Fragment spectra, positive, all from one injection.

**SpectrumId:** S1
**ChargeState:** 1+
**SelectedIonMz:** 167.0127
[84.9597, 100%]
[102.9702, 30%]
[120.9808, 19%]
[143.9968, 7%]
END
Likely inorganic or metal-containing ion. Elutes at 4.7 min.

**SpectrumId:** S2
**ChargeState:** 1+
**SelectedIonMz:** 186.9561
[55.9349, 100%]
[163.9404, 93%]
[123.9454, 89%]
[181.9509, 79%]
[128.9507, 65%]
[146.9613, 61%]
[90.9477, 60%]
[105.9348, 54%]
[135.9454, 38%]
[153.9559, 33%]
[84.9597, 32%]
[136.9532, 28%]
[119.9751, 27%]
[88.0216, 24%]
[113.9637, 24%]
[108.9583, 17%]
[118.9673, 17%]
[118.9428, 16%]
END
Likely inorganic or metal-containing ion. Elutes at 4.7 min.

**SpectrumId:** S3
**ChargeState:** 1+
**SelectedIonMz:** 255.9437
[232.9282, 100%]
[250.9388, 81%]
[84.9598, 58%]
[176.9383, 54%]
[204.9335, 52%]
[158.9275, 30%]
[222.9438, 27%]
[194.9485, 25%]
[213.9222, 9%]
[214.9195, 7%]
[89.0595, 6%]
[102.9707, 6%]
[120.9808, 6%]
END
Likely inorganic or metal-containing ion. Elutes at 4.7 min.

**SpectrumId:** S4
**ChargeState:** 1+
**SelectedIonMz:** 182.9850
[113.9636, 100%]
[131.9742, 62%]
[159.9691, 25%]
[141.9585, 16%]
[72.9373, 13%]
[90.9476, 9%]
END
Likely inorganic or metal-containing ion. Elutes at 4.7 min.

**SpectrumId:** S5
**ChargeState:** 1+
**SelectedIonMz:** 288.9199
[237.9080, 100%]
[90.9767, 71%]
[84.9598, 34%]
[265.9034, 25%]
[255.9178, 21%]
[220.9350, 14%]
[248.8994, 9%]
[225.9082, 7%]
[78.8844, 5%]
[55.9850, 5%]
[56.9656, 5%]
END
Likely inorganic or metal-containing ion. Elutes at 4.7 min.

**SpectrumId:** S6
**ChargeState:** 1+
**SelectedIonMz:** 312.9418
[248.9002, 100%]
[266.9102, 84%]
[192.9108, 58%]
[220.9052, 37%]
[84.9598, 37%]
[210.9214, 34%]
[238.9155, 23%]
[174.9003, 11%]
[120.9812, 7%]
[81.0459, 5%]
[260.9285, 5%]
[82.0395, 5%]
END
Likely inorganic or metal-containing ion. Elutes at 4.7 min.

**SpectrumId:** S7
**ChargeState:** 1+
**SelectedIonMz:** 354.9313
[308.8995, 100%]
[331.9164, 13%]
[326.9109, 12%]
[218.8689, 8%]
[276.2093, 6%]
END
Likely inorganic or metal-containing ion. Elutes at 4.7 min.

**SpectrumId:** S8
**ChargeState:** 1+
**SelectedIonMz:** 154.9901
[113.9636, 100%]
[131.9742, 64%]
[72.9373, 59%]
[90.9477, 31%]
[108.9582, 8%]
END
Likely inorganic or metal-containing ion. Elutes at 4.7 min.

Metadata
Instrument: Q Exactive
Study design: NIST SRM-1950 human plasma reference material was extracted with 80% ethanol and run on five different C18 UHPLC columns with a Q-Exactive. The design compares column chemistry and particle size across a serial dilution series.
Run details: run type: blank; method: Kinetex 1.7 um C18
Project: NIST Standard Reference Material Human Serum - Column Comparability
